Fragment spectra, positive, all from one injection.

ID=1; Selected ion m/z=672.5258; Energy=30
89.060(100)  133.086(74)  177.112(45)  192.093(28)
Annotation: C34H74NO11+; most likely C34H70O11 as [M+NH4]+. No structure assigned. Likely class: Organooxygen compounds. RT 21.2 min.
Fragment ions: 89.060 C4H9O2+ | 133.086 C6H13O3+ | 177.112 C8H17O4+ | 192.093 C15H12+•
Chance of each structure for C34H70O11 [M+NH4]+: CCCCCCCCCCCCCCOCCOCCOCCOCCOCCOCCOCCOCCOCCOCCO (20%) | CCCCCCCOCCOCCOCCOCCOCCOCCOCCOCCOCCOCCOCCCCCCC (4%) | CCCCCCCCOCCOCCOCCOCCOCCOCCOCCOCCOCCOCCOCCCCCC (4%) | something else (72%)

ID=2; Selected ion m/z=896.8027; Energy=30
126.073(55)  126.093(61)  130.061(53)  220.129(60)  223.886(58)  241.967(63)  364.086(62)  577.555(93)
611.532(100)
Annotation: Tentative composition C56H107NNaO5+. Another ion of the same compound would help confirm this. RT 21.2 min.

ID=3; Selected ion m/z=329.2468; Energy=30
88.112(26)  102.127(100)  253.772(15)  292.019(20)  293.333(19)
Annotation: Low-mass fragments fit 102.127 C6H16N+, 88.112 C5H14N+. RT 21.2 min.

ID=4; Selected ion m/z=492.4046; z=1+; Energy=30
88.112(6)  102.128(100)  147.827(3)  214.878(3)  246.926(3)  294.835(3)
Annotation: Tentative composition C30H54NO4+. A better scan would help confirm this. RT 21.2 min.
Fragment ions: 88.112 C5H14N+ | 102.128 C6H16N+

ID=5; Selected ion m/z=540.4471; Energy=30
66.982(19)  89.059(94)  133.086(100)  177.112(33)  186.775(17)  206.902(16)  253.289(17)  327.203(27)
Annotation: Tentatively CCCCCCCCCCCCCCOCCOCCOCCOCCOCCOCCOCCO or a related isomer (C28H58O8, [M+NH4]+). Likely class: Organooxygen compounds. RT 21.3 min.
Fragment ions: 253.289 C18H37+
Chance of each structure for C28H58O8 [M+NH4]+: CCCCCCCCCCCCCCOCCOCCOCCOCCOCCOCCOCCO (58%) | something else (42%)

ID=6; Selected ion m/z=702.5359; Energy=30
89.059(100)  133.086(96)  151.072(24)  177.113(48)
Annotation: C35H76NO12+; most likely C35H72O12 as [M+NH4]+. No structure assigned. Likely class: Organooxygen compounds. RT 21.2 min.
Fragment ions: 89.059 C4H9O2+ | 133.086 C6H13O3+ | 177.113 C8H17O4+
Chance of each structure for C35H72O12 [M+NH4]+: CCCCCCCCCCCCCOCCOCCOCCOCCOCCOCCOCCOCCOCCOCCOCCO (49%) | CC(C)CCCCCCCCCCOCCOCCOCCOCCOCCOCCOCCOCCOCCOCCOCCO (3%) | something else (48%)

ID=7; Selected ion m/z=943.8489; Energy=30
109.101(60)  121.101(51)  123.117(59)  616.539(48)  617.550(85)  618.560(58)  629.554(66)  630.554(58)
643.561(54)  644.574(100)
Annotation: Ion formula C60H112NO6+; adduct and structure open. The selected precursor is its M+1 isotope peak. RT 21.2 min.

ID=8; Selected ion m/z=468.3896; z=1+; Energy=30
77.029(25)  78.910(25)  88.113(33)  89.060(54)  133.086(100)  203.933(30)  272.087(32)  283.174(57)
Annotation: Tentative composition C24H54NO7+. RT 21.3 min.
Fragment ions: 283.174 C12H27O7+

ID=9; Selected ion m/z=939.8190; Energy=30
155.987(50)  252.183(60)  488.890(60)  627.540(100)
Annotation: Tentative composition C60H108NO6+. The selected precursor is its M+1 isotope peak. RT 21.2 min.

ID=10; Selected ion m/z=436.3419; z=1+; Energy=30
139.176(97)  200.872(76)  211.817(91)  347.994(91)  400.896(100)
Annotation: Tentative composition C26H46NO4+. A better scan would help confirm this. Much of the strong signal is not assigned to this ion. RT 21.3 min.

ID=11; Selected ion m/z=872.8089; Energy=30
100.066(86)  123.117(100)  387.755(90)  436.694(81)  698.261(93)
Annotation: Tentative composition C56H106NO5+. A better scan would help confirm this. Much of the strong signal is not assigned to this ion. RT 21.3 min.

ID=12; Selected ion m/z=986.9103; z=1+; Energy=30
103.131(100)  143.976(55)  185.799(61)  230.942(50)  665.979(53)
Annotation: Tentative composition C63H120NO6+. Much of the strong signal is not assigned to this ion. RT 21.2 min.

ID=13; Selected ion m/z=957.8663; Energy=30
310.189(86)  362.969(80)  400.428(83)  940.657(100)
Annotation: Tentative composition C61H114NO6+. The selected precursor is its M+1 isotope peak. RT 21.2 min.

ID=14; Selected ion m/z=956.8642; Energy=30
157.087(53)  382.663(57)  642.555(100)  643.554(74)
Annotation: Tentative composition C61H114NO6+. Likely class: Glycerolipids. RT 21.2 min.
Fragment ions: 642.555 C42H74O4+• | 643.554 C41H73NO4+•

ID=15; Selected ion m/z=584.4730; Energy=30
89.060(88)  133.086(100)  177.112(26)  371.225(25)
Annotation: Tentatively CCCCCCCCCCCCCCOCCOCCOCCOCCOCCOCCOCCOCCO or a related isomer (C30H62O9, [M+NH4]+). Likely class: Organooxygen compounds. RT 21.2 min.
Fragment ions: 89.060 C4H9O2+ | 133.086 C6H13O3+ | 177.112 C8H17O4+
Chance of each structure for C30H62O9 [M+NH4]+: CCCCCCCCCCCCCCOCCOCCOCCOCCOCCOCCOCCOCCO (60%) | something else (40%)

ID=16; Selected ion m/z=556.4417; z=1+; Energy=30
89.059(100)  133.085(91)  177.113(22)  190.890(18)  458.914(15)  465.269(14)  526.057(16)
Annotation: C28H62NO9+; most likely C28H58O9 as [M+NH4]+. No structure assigned. Likely class: Organooxygen compounds. A better scan would help confirm this. RT 21.2 min.
Fragment ions: 89.059 C4H9O2+ | 133.085 C6H13O3+
Chance of each structure for C28H58O9 [M+NH4]+: Octaethylene glycol monododecyl ether, CCCCCCCCCCCCOCCOCCOCCOCCOCCOCCOCCOCCO (27%) | CCCCCCOCCOCCOCCOCCOCCOCCOCCOCCOCCCCCC (6%) | CCCCCCCOCCOCCOCCOCCOCCOCCOCCOCCOCCCCC (4%) | something else (63%)

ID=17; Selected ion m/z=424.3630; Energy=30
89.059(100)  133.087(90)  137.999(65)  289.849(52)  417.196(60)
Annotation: Tentatively Laureth-5, CCCCCCCCCCCCOCCOCCOCCOCCOCCO or a related isomer (C22H46O6, [M+NH4]+). RT 21.3 min.

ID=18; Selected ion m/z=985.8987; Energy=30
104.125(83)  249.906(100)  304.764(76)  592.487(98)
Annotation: Tentative composition C63H118NO6+. The selected precursor is its M+1 isotope peak. RT 21.2 min.

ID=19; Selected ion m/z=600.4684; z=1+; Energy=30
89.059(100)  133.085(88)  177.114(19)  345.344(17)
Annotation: Likely Polidocanol, CCCCCCCCCCCCOCCOCCOCCOCCOCCOCCOCCOCCOCCO or a close isomer (C30H62O10, [M+NH4]+). Likely class: Organooxygen compounds. RT 21.2 min.
Fragment ions: 89.059 C4H9O2+ | 133.085 C6H13O3+ | 177.114 C11H15NO+•
Chance of each structure for C30H62O10 [M+NH4]+: Polidocanol, CCCCCCCCCCCCOCCOCCOCCOCCOCCOCCOCCOCCOCCO (82%) | something else (18%)

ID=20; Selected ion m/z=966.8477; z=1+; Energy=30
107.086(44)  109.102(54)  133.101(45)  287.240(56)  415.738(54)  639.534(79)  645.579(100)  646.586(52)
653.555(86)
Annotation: Tentative composition C62H112NO6+. RT 21.2 min.
Fragment ions: 107.086 C8H11+ | 109.102 C8H13+ | 133.101 C10H13+ | 639.534 C42H71O4+ | 645.579 C42H77O4+

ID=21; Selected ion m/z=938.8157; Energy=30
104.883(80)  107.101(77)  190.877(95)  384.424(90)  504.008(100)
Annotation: Tentative composition C60H108NO6+. A better scan would help confirm this. Much of the strong signal is not assigned to this ion. RT 21.2 min.

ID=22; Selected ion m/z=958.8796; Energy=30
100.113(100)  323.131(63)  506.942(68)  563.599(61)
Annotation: Tentative composition C61H116NO6+. Likely class: Glycerolipids. RT 21.2 min.

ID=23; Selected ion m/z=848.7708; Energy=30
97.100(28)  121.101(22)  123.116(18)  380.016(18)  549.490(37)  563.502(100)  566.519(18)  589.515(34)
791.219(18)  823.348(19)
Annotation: Tentative composition C53H102NO6+. RT 21.2 min.

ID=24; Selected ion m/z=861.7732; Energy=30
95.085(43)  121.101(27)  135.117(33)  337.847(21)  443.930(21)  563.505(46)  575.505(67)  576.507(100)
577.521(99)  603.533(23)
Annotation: Ion formula C54H102NO6+; adduct and structure open. The selected precursor is its M+1 isotope peak. RT 21.3 min.

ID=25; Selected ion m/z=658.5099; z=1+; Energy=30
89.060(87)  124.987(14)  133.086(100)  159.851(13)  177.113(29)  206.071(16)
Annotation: C33H72NO11+; most likely C33H68O11 as [M+NH4]+. No structure assigned. Likely class: Organooxygen compounds. RT 21.3 min.
Fragment ions: 89.060 C4H9O2+ | 133.086 C6H13O3+ | 177.113 C8H17O4+
Chance of each structure for C33H68O11 [M+NH4]+: C13-Alcohol-10-ethoxylate, CCCCCCCCCCCCCOCCOCCOCCOCCOCCOCCOCCOCCOCCOCCO (23%) | CCCCCCCCCCCC(C)OCCOCCOCCOCCOCCOCCOCCOCCOCCOCCO (20%) | CC(C)CCCCCCCCCCOCCOCCOCCOCCOCCOCCOCCOCCOCCOCCO (5%) | something else (52%)

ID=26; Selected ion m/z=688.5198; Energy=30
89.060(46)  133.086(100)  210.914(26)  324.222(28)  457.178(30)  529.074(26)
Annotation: Tentative composition C34H74NO12+. RT 21.2 min.
Fragment ions: 89.060 C4H9O2+ | 133.086 C6H13O3+
Chance of each structure for C34H70O12 [M+NH4]+: CCCCCCCCCCCCOCCOCCOCCOCCOCCOCCOCCOCCOCCOCCOCCO (16%) | something else (84%)

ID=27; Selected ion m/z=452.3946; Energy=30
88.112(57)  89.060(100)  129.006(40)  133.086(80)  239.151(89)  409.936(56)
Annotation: Tentative composition C24H54NO6+. RT 21.3 min.

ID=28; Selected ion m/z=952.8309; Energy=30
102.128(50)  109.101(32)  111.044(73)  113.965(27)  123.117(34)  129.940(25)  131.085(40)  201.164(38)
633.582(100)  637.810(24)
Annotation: Tentative composition C61H110NO6+. A better scan would help confirm this. RT 21.2 min.
Fragment ions: 109.101 C8H13+ | 111.044 C6H7O2+ | 123.117 C9H15+ | 131.085 C10H11+ | 201.164 C15H21+ | 633.582 C41H77O4+

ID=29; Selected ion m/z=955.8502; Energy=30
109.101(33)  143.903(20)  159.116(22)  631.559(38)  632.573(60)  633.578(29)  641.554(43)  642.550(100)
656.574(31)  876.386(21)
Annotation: Tentative composition C61H112NO6+. The selected precursor is its M+1 isotope peak. RT 21.2 min.

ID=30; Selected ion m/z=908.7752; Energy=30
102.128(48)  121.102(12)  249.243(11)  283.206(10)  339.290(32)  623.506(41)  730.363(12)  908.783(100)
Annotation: Ion formula C57H104NaO6+; adduct and structure open. The selected precursor is its M+1 isotope peak. The spectrum may be mixed. RT 21.2 min.

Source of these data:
Species: Caenorhabditis elegans
Acquired on: Thermo Orbitrap ID-X Tribrid
Material: whole worms (day 1 adults)
Genotype: wild type
Method: positive mode lipidomics, C18
Medium: NGM plates with OP50, 51 mM NaCl
Time: day 1 adult
Sample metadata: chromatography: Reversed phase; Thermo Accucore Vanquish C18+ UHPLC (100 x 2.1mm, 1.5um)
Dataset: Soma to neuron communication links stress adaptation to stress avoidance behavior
